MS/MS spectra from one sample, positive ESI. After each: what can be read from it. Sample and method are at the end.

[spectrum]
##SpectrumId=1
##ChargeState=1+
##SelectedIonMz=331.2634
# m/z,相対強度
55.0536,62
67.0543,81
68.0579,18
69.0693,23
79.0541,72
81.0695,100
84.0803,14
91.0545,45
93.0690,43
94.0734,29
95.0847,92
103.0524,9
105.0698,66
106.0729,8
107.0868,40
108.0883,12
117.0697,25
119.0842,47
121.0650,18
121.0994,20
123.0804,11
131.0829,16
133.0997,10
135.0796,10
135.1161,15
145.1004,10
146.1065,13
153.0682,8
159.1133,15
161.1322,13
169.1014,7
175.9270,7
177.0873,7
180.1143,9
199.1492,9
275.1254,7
By mass alone: 161.1322 C12H17+, 145.1004 C11H13+, 135.1161 C10H15+, 123.0804 C8H11O+, 121.0650 C8H9O+, 117.0697 C9H9+, 105.0698 C8H9+, 95.0847 C7H11+, 93.0690 C7H9+, 91.0545 C7H7+, 84.0803 C5H10N+, 81.0695 C6H9+, 79.0541 C6H7+, 69.0693 C5H9+, 67.0543 C5H7+, 55.0536 C4H7+. No confident formula. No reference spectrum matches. Eluted at 6.8 min.

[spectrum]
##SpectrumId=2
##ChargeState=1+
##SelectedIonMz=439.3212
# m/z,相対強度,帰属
57.0700,85,C4H9+
67.0530,11,
81.0710,4,
85.1000,5,
95.0845,9,C7H11+
109.1003,9,C8H13+
116.0694,6,
119.0845,4,
125.0968,4,
129.0534,6,
136.1196,4,
137.1307,6,
144.0344,5,
145.0646,4,C10H9O+
151.1464,8,
167.1432,17,C11H19O+
180.9797,4,
195.1412,7,
197.1531,4,
205.1953,4,C15H25+
213.1282,7,C15H17O+
239.2353,4,
248.1721,7,
269.1873,5,
297.1886,4,
299.2019,6,C20H27O2+
325.2535,4,C23H33O+
327.1942,4,C21H27O3+
341.2429,5,
353.2478,100,C24H33O2+
354.2512,29,
355.2623,4,C24H35O2+
381.2403,3,
383.2693,6,
397.1375,3,
439.3194,74,C29H43O3+ (precursor)
Ion formula probably C29H43O3+. This scan alone may not settle the call. Eluted at 7.3 min.

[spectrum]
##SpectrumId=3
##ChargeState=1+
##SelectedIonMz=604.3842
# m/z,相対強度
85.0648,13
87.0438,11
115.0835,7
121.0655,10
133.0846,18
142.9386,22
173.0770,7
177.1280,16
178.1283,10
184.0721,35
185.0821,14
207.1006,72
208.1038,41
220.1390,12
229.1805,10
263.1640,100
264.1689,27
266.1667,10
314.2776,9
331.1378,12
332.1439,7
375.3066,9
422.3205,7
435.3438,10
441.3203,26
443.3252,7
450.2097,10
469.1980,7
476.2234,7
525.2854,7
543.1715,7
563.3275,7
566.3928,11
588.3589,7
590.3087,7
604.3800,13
By mass alone: 121.0655 C8H9O+, 87.0438 C4H7O2+. No confident formula. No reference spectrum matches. Eluted at 7.2 min.

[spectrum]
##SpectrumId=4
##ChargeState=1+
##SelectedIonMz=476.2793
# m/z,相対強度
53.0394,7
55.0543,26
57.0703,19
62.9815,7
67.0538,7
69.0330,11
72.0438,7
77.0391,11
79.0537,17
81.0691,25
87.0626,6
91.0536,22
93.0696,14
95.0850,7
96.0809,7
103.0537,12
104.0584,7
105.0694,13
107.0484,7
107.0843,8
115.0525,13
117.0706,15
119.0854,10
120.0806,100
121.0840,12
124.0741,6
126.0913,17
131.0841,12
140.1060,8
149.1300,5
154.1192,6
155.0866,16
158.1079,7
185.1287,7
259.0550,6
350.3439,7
By mass alone: 120.0806 C8H10N+, 119.0854 C9H11+, 117.0706 C9H9+, 105.0694 C8H9+, 103.0537 C8H7+, 96.0809 C6H10N+, 95.0850 C7H11+, 93.0696 C7H9+, 91.0536 C7H7+, 81.0691 C6H9+, 79.0537 C6H7+, 77.0391 C6H5+, 72.0438 C3H6NO+, 67.0538 C5H7+, 57.0703 C4H9+, 55.0543 C4H7+, 53.0394 C4H5+. No confident formula. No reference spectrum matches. Eluted at 6.5 min.

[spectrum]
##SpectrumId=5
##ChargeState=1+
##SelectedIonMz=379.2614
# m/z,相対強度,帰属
55.0177,6,C3H3O+
55.0543,32,C4H7+
57.0336,41,C3H5O+
57.0694,57,C4H9+
59.9406,4,
65.0380,4,C5H5+
67.0547,12,C5H7+
69.0706,19,C5H9+
70.0733,8,
77.0369,6,
80.9741,33,H2O3P+
81.0693,15,C6H9+
82.0726,4,
83.0855,5,C6H11+
83.9464,4,
91.0547,24,C7H7+
93.0698,8,C7H9+
95.0499,6,C6H7O+
95.0598,6,
96.9563,4,
98.9841,100,H4O4P+
100.9870,4,
105.0705,15,C8H9+
107.0839,11,
112.9907,4,
120.9725,5,
129.0700,9,C10H9+
142.0735,5,
144.0930,5,
145.1003,6,C11H13+
147.1162,5,C11H15+
151.0081,3,
155.0304,6,
158.1041,4,
173.9878,4,
209.0959,6,
C19H40O5P+; most likely C19H39O5P as [M+H]+. No structure assigned. This scan alone may not settle the call. Eluted at 6.7 min.

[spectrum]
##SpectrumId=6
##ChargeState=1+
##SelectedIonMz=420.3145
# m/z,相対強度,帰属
55.0534,6,C4H7+
57.0688,18,
69.0696,21,C5H9+
71.0855,6,C5H11+
81.0697,5,C6H9+
83.0854,10,C6H11+
85.1009,8,C6H13+
89.0586,10,
95.0859,16,C7H11+
97.1003,10,C7H13+
98.0956,5,C6H12N+
109.1008,7,C8H13+
120.0890,6,
121.0995,9,
123.1175,11,C9H15+
126.0217,100,C2H8NO3S+
128.0176,5,
133.0996,15,
138.1366,6,
142.9396,9,
144.9336,5,
151.1095,8,
155.0091,7,
165.1595,6,
171.1160,5,C13H15+
179.1409,5,
179.1785,6,C13H23+
180.1012,4,C10H14NO2+
193.1954,4,C14H25+
341.1161,8,
341.2631,6,
342.1172,6,
368.3493,4,
375.2919,5,C21H43O3S+
376.1818,4,
389.3191,4,
Tentatively N-eicosanoyl-taurine, CCCCCCCCCCCCCCCCCCCC(=O)NCCS(=O)(=O)O or a related isomer (C22H45NO4S, [M+H]+). Eluted at 6.6 min.
Possible structures for C22H45NO4S [M+H]+ (probability): 43% N-eicosanoyl-taurine, CCCCCCCCCCCCCCCCCCCC(=O)NCCS(=O)(=O)O; 57% not listed

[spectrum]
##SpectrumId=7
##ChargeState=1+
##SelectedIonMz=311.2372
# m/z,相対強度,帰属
55.0542,60,C4H7+
57.0332,17,C3H5O+
57.0689,37,C4H9+
60.0517,13,
65.0388,20,C5H5+
67.0539,64,C5H7+
68.0578,18,
77.0383,45,C6H5+
79.0539,90,C6H7+
80.0563,13,
81.0693,44,C6H9+
84.9580,10,
91.0543,100,C7H7+
95.0863,13,C7H11+
105.0689,59,C8H9+
115.0540,36,C9H7+
117.0707,11,C9H9+
118.1420,12,
121.0648,13,C8H9O+
127.0557,16,
128.0611,69,C10H8+•
129.0693,49,C10H9+
130.0747,15,
141.0704,30,C11H9+
143.0855,15,C11H11+
153.0702,45,C12H9+
154.0764,16,
155.0847,16,C12H11+
165.0717,12,
167.0845,22,C13H11+
169.1003,20,C13H13+
172.0898,12,
179.0846,13,
181.0996,24,
183.1158,13,C14H15+
196.1242,10,C15H16+•
Ion formula probably C22H31O+. Eluted at 6.3 min.

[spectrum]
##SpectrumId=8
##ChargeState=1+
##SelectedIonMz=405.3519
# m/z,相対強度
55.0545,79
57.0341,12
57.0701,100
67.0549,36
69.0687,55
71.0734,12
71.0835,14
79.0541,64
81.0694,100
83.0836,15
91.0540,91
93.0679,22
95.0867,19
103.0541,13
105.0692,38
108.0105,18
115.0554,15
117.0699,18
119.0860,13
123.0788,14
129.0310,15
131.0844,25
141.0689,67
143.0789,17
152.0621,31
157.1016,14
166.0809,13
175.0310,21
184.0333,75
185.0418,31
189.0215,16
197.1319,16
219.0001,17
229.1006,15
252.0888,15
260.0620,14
Ranked ion formulas (unconfirmed): C30H45+ (score 0.67, explains 53%). If C30H45+: assigned ions: 197.1319 C15H17+, 157.1016 C12H13+, 141.0689 C11H9+, 119.0860 C9H11+, 117.0699 C9H9+, 105.0692 C8H9+, 103.0541 C8H7+, 91.0540 C7H7+, 81.0694 C6H9+, 79.0541 C6H7+, 67.0549 C5H7+, 57.0701 C4H9+, 55.0545 C4H7+. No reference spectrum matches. Eluted at 6.7 min.

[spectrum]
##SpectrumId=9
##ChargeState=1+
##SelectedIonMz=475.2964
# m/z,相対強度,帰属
55.0178,3,
57.0346,7,
57.0699,100,C4H9+
58.0729,7,
60.0450,3,
67.0528,9,
69.0697,14,C5H9+
77.0372,12,
89.0581,12,
91.0532,12,C7H7+
95.0479,7,
95.0823,7,
97.1002,7,C7H13+
108.0806,6,
117.0686,3,
121.0645,5,C8H9O+
123.1152,6,
131.0824,6,
135.1161,3,
135.9812,5,
137.0789,3,
142.0751,3,
152.0595,3,
157.0035,3,
159.1161,7,C12H15+
165.0685,10,
171.0796,4,C12H11O+
184.0334,3,
194.0980,5,
215.0229,13,
233.0414,4,
251.0463,23,C12H12O4P+
252.0492,7,
253.0500,4,
265.1933,7,C13H30O3P+
299.1982,5,
C28H44O4P+; most likely C28H43O4P as [M+H]+. No structure assigned. Likely class: Organic phosphoric acids and derivatives. This scan alone may not settle the call. Eluted at 6.8 min.
Possible structures for C28H43O4P [M+H]+ (probability): 36% bis(2,4-ditert-butylphenyl) hydrogen phosphate, CC(C)(C)c1ccc(OP(=O)(O)Oc2ccc(C(C)(C)C)cc2C(C)(C)C)c(C(C)(C)C)c1; 11% CC(C)(C)CC(C)(C)c1ccc(OP(=O)(O)Oc2ccc(C(C)(C)CC(C)(C)C)cc2)cc1; 5% bis(2,6-ditert-butylphenyl) hydrogen phosphate, CC(C)(C)c1cccc(C(C)(C)C)c1OP(=O)(O)Oc1c(C(C)(C)C)cccc1C(C)(C)C; 4% bis(4-tert-butylphenyl) 2-ethylhexyl phosphate, CCCCC(CC)COP(=O)(Oc1ccc(C(C)(C)C)cc1)Oc1ccc(C(C)(C)C)cc1; 3% bis(3,5-ditert-butylphenyl) hydrogen phosphate, CC(C)(C)c1cc(OP(=O)(O)Oc2cc(C(C)(C)C)cc(C(C)(C)C)c2)cc(C(C)(C)C)c1; 41% not listed

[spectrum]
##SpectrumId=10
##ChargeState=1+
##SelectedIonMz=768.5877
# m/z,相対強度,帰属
69.0332,4,C4H5O+
81.0685,4,
86.0971,13,C5H12N+
111.0783,2,
143.0705,3,C7H11O3+
146.9790,6,
168.1365,2,
169.0854,3,C9H13O3+
173.0809,4,C8H13O4+
184.0725,39,C5H15NO4P+
250.1166,4,
256.2371,2,
348.2093,3,
368.2013,2,
411.1801,3,
411.2779,3,
485.2925,2,
497.2237,3,
501.2632,2,
591.3524,4,
598.5009,2,
632.3345,2,
648.3115,3,
658.5054,3,
682.2504,2,
686.8872,2,
689.3202,2,
692.4037,3,
700.4448,3,
701.5008,2,
709.5182,14,C41H74O7P+
710.5213,12,C41H75O7P+•
725.3268,4,
726.3931,2,
764.1454,5,
768.5869,100,C44H83NO7P+ (precursor)
A weak lead: PC O-36:4, C44H82NO7P, [M+H]+. This scan alone may not settle the call. Eluted at 7.0 min.

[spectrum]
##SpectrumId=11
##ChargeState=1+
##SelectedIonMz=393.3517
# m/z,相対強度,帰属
55.0543,100,C4H7+
56.0573,17,
57.0695,60,C4H9+
67.0531,98,
68.0574,13,
69.0690,41,C5H9+
73.0299,17,
79.0546,69,C6H7+
80.9723,23,
81.0698,98,C6H9+
83.0491,11,
83.0857,11,C6H11+
91.0545,40,C7H7+
93.0682,52,
98.9844,22,
105.0682,25,
116.0557,13,
119.0850,23,C9H11+
120.0444,20,
123.0495,20,
129.0690,52,C10H9+
141.0688,49,C11H9+
142.0781,58,C11H10+•
143.0824,56,
145.1020,30,C11H13+
153.0685,23,
155.0858,25,C12H11+
156.0888,26,
157.1017,39,C12H13+
166.9785,14,
168.0926,35,C13H12+•
169.1007,23,C13H13+
182.1074,12,
186.1359,11,
194.1050,16,
259.1441,11,
Ion formula probably C29H45+. Eluted at 7.0 min.

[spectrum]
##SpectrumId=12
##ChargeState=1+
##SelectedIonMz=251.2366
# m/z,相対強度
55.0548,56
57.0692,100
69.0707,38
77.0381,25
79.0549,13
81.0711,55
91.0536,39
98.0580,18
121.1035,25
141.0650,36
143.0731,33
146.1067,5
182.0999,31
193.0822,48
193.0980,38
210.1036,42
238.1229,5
Ion formula probably C17H31O+. Eluted at 7.0 min.

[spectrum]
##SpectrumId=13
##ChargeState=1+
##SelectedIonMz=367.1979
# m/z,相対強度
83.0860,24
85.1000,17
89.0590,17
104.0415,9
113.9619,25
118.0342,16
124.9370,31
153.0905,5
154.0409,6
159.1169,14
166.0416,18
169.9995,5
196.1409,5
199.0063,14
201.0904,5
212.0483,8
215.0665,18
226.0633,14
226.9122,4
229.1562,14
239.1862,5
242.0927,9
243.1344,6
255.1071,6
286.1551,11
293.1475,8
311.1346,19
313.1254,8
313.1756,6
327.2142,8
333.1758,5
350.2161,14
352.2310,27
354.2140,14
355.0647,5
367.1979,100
Mass differences fit C4H8 to 311.1346. By mass alone: 159.1169 C12H15+, 89.0590 C4H9O2+, 83.0860 C6H11+. No confident formula. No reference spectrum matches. Eluted at 7.4 min.

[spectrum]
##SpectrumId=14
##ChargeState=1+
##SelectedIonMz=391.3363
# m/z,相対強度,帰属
55.0548,13,C4H7+
57.0699,48,C4H9+
58.0737,14,
69.0699,96,C5H9+
71.0847,23,C5H11+
81.0689,43,C6H9+
83.0854,100,C6H11+
84.0898,16,
95.0847,35,C7H11+
97.1004,41,C7H13+
107.0852,8,C8H11+
109.1002,13,C8H13+
111.1168,10,C8H15+
121.1017,8,C9H13+
123.1155,13,
139.1487,9,C10H19+
145.1012,10,C11H13+
155.0856,13,C12H11+
157.1009,73,C12H13+
158.1065,8,
159.1158,15,C12H15+
171.1168,14,C13H15+
173.1322,9,C13H17+
175.1081,8,
183.1166,28,C14H15+
209.1322,9,C16H17+
211.1475,23,C16H19+
213.1640,11,C16H21+
225.1628,20,C17H21+
239.1787,19,C18H23+
251.1780,9,C19H23+
252.1866,10,C19H24+•
253.1930,15,
281.2251,13,C21H29+
295.2392,14,
391.3347,80,C29H43+ (precursor)
Ion formula probably C29H43+. Eluted at 6.5 min.
Possible structures for C29H42 [M+H]+ (probability): 10% CCC(C=CC(C)C1CCC2C3=C(CCC21C)C1(C)CC=CC=C1C=C3)C(C)C; 90% not listed

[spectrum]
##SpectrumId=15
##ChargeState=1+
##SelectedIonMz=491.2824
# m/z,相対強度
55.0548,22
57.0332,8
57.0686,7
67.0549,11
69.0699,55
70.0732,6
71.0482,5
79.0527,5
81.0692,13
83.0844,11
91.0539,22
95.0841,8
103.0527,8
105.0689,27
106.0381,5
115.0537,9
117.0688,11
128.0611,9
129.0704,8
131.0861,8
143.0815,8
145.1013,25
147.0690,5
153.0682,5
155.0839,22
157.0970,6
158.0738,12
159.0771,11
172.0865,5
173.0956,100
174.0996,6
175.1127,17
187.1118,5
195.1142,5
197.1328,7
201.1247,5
By mass alone: 145.1013 C11H13+, 143.0815 C6H11N2O2+, 131.0861 C10H11+, 129.0704 C10H9+, 115.0537 C9H7+, 105.0689 C8H9+, 91.0539 C7H7+, 81.0692 C6H9+, 69.0699 C5H9+, 67.0549 C5H7+, 57.0332 C3H5O+, 55.0548 C4H7+. No confident formula. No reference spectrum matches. Eluted at 6.5 min.

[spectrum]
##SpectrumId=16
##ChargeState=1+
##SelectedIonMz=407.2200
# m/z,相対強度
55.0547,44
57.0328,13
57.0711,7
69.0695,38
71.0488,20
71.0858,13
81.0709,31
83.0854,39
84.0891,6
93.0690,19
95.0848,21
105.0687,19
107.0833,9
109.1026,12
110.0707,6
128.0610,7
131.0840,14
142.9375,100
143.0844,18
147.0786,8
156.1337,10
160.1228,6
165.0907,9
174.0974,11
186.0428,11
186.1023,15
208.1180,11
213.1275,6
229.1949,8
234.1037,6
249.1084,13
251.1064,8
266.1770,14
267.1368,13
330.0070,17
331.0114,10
By mass alone: 110.0707 C5H8N3+, 95.0848 C7H11+, 93.0690 C7H9+, 83.0854 C6H11+, 71.0858 C5H11+, 69.0695 C5H9+, 57.0328 C3H5O+, 55.0547 C4H7+. No confident formula. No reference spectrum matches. Eluted at 6.8 min.

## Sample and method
Species: Tunicata
Instrument: 6545 Q-TOF LC/MS
Preparation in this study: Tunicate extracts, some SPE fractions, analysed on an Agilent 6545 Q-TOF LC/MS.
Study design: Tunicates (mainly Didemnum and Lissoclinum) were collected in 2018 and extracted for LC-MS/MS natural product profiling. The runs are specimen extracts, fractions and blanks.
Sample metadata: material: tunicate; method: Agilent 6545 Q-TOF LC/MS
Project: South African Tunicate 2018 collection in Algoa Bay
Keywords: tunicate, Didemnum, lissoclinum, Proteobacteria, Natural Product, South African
